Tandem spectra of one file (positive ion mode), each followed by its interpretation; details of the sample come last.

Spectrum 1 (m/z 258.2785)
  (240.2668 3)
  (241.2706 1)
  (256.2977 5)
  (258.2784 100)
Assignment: Ion C16H36NO+, likely [M+H]+ of C16H35NO; structure open. Elutes at 5.6 min.

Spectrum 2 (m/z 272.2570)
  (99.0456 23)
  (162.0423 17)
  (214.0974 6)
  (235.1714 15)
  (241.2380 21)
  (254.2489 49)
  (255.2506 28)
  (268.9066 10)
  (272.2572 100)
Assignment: Tentative composition C16H34NO2+. Elutes at 4.9 min.

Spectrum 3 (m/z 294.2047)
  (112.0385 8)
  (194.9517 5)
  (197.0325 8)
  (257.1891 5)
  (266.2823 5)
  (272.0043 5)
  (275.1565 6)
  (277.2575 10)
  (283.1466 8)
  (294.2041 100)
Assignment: The ion is C15H29NNaO3+. This ion alone may not settle the call. Elutes at 5.8 min.

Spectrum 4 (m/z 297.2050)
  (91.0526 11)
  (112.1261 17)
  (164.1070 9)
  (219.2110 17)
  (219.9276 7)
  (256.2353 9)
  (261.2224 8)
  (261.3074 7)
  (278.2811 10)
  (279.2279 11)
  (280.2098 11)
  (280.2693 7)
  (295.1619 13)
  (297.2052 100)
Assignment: The ion is C15H30NaO4+. This ion alone may not settle the call. Elutes at 5.8 min.

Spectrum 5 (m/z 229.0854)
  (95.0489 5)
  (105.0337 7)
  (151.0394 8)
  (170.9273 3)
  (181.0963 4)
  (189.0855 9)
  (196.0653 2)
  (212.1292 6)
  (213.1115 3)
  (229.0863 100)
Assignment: Ion C14H13O3+, likely [M+H]+ of C14H12O3; structure open. Elutes at 5.5 min.

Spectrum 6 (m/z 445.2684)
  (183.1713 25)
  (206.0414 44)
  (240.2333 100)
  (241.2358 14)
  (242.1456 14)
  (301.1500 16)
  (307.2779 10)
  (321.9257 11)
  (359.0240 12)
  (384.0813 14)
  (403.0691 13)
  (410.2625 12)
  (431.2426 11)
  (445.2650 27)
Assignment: [M+Na]+ of C20H42N2O5S; probably CCCCCCCCCCCC(=O)NCCC[N+](C)(C)CC(O)CS(=O)(=O)[O-] or a near isomer. Likely class: Fatty Acyls. This ion alone may not settle the call. (p = 0.76). Elutes at 4.7 min.

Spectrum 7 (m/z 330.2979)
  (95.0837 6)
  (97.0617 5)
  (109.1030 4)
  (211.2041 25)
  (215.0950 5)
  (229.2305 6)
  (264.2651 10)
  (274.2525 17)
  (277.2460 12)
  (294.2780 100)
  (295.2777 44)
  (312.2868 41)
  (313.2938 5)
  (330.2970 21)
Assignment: The ion is C19H40NO3+. This scan alone may not settle the call. (p = 0.94). Elutes at 5.2 min.

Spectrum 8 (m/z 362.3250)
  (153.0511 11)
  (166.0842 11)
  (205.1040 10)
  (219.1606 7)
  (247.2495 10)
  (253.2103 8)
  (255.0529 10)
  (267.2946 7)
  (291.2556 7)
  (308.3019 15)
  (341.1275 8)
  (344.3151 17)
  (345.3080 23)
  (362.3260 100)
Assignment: Tentative composition C20H44NO4+. This ion alone may not settle the call. Elutes at 5.4 min.

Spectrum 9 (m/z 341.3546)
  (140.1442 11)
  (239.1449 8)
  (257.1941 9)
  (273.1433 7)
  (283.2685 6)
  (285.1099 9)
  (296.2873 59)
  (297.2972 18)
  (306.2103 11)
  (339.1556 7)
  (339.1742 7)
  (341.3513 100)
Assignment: The ion is C21H45N2O+. This scan alone may not settle the call. Elutes at 5.8 min.

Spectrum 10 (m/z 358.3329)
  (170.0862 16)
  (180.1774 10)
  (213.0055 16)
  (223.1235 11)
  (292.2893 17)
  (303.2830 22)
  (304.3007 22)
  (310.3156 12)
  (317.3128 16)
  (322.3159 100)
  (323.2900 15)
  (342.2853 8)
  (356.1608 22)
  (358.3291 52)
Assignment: Tentative composition C21H44NO3+. This scan alone may not settle the call. Elutes at 5.6 min.

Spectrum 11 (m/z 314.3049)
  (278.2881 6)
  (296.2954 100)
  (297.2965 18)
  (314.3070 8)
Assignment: The ion is C19H40NO2+. This scan alone may not settle the call. (p = 0.94). Elutes at 5.7 min.

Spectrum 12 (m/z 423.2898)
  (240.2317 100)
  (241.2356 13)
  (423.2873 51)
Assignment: [M+H]+ of C20H42N2O5S; probably CCCCCCCCCCCC(=O)NCCC[N+](C)(C)CC(O)CS(=O)(=O)[O-] or a near isomer. Likely class: Fatty Acyls. (p = 0.81). Elutes at 4.7 min.
Ranked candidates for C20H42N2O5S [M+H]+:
CCCCCCCCCCCC(=O)NCCC[N+](C)(C)CC(O)CS(=O)(=O)[O-] (0.81)
not listed (0.19)

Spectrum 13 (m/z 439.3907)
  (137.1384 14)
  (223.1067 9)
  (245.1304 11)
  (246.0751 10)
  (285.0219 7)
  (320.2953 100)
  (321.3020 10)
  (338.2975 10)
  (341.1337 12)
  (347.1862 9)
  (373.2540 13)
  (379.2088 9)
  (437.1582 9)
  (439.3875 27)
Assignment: Tentatively CCCCCC=CCC=CCCCCCCCC(=O)NCCC[N+](C)(C)CC(O)CO or a related isomer (C26H51N2O3, [M]+). Likely class: Fatty Acyls. This scan alone may not settle the call. (p = 0.67). Elutes at 5.4 min.
Ranked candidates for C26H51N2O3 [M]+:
CCCCCC=CCC=CCCCCCCCC(=O)NCCC[N+](C)(C)CC(O)CO (0.67)
not listed (0.33)

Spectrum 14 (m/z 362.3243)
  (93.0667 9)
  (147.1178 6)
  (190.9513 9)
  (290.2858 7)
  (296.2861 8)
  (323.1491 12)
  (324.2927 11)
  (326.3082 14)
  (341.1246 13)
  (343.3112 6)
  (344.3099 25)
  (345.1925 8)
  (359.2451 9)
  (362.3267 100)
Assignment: Tentative composition C20H44NO4+. This ion alone may not settle the call. Elutes at 5.4 min.

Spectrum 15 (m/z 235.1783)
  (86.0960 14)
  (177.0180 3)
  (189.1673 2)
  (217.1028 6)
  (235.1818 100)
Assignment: Ion C14H23N2O+, likely [M+H]+ of C14H22N2O; structure open. This scan alone may not settle the call. (p = 0.77). Elutes at 4.9 min.

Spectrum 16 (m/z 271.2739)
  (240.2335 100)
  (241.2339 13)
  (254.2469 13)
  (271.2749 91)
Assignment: Tentative composition C16H35N2O+. This scan alone may not settle the call. Elutes at 4.7 min.

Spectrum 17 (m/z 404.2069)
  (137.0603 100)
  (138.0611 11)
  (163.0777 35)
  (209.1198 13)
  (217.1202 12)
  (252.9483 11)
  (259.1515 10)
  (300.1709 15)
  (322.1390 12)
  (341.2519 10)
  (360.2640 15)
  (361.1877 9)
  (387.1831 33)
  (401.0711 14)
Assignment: Tentative composition C22H30NO6+. (p = 0.80). Elutes at 4.8 min.

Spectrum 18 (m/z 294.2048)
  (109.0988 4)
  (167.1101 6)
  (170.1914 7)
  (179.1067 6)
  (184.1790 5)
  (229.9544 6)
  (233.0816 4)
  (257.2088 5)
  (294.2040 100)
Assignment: Tentative composition C17H28NO3+. This scan alone may not settle the call. Elutes at 5.8 min.

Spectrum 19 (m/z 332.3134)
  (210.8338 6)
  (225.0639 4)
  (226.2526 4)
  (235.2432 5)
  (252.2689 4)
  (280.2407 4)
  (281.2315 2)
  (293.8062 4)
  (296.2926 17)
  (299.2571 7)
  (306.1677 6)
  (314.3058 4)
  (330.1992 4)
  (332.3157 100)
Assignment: Tentative composition C19H42NO3+. This scan alone may not settle the call. Elutes at 5.6 min.

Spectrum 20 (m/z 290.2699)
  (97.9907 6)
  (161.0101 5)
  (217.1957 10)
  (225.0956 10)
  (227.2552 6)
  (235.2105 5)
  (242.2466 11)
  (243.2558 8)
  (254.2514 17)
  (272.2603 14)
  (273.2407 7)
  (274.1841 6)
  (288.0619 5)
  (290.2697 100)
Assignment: Tentative composition C16H36NO3+. This scan alone may not settle the call. Elutes at 4.8 min.

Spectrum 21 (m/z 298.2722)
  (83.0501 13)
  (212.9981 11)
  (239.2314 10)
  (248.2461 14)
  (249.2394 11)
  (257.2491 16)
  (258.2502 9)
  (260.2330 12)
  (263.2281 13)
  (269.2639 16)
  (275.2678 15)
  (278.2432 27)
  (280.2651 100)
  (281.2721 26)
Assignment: Tentative composition C18H36NO2+. Elutes at 4.9 min.

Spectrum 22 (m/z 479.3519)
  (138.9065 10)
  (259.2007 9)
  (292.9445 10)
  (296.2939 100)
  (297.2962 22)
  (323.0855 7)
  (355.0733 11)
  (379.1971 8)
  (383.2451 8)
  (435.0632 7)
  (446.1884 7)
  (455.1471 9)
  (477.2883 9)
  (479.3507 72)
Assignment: [M+H]+ of C24H50N2O5S; probably CCCCCCCCCCCCCCCC(=O)NCCC[N+](C)(C)CC(O)CS(=O)(=O)[O-] or a near isomer. (p = 0.74). Elutes at 5.8 min.
Ranked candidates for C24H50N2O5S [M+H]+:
CCCCCCCCCCCCCCCC(=O)NCCC[N+](C)(C)CC(O)CS(=O)(=O)[O-] (0.74)
not listed (0.26)

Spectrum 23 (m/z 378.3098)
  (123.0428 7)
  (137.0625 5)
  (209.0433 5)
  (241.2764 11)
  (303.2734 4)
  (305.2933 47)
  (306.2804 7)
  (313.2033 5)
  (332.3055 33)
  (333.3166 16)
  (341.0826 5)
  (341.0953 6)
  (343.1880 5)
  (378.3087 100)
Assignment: Ion C22H40N3O2+, likely [M+H]+ of C22H39N3O2; structure open. Likely class: Carboxylic acids and derivatives. This scan alone may not settle the call. (p = 0.88). Elutes at 5.0 min.
Ranked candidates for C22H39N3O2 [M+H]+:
CCCCCCCCCCCCCCCC1NC(C(=O)O)Cc2[nH]cnc21 (in silico) (0.16)
not listed (0.84)

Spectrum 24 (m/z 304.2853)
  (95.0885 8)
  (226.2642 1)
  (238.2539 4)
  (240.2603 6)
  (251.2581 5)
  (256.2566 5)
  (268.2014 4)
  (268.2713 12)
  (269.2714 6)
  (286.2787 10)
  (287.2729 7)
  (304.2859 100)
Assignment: Tentative composition C17H38NO3+. This scan alone may not settle the call. Elutes at 5.1 min.

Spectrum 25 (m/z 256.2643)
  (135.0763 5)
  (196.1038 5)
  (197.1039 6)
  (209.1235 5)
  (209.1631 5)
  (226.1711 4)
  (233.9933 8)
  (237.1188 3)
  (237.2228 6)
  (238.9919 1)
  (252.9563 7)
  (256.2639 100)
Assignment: Tentative composition C16H34NO+. This scan alone may not settle the call. Elutes at 4.9 min.

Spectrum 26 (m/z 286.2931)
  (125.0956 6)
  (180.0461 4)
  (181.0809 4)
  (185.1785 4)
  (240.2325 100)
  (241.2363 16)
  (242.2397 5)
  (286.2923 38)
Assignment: Ion C17H37N2O+, likely [M+H]+ of C17H36N2O; structure open. The selected precursor is its M+1 isotope peak. (p = 0.73). Elutes at 4.7 min.

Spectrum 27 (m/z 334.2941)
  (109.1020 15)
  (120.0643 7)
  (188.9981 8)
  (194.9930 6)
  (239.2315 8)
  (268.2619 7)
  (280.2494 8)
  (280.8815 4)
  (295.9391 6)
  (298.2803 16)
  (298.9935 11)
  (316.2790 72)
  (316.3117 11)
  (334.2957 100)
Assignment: Tentative composition C18H40NO4+. This scan alone may not settle the call. Elutes at 4.9 min.

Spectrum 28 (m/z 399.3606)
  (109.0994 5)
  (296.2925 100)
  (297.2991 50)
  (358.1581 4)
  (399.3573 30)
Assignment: [M+H]+ of C23H46N2O3; probably pendecamaine, CCCCCCCCCCCCCCCC(=O)NCCC[N+](C)(C)CC(=O)[O-] or a near isomer. This scan alone may not settle the call. (p = 0.75). Elutes at 5.8 min.
Ranked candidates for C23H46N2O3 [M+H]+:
pendecamaine, CCCCCCCCCCCCCCCC(=O)NCCC[N+](C)(C)CC(=O)[O-] (0.75)
not listed (0.25)

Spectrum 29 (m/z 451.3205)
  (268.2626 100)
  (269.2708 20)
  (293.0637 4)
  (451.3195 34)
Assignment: Tentatively CCCCCCCCCCCCCC(=O)NCCC[N+](C)(C)CC(O)CS(=O)(=O)[O-] or a related isomer (C22H46N2O5S, [M+H]+). (p = 0.66). Elutes at 5.3 min.
Ranked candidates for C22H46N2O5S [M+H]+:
CCCCCCCCCCCCCC(=O)NCCC[N+](C)(C)CC(O)CS(=O)(=O)[O-] (0.66)
not listed (0.34)

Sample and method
Source: Homo sapiens
MS platform: maXis
Study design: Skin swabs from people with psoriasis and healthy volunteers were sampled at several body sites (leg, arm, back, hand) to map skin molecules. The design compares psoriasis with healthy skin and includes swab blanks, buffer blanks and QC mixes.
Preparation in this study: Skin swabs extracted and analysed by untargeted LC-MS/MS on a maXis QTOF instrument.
This injection: clinical group: psoriasis; material: skin swab
Project: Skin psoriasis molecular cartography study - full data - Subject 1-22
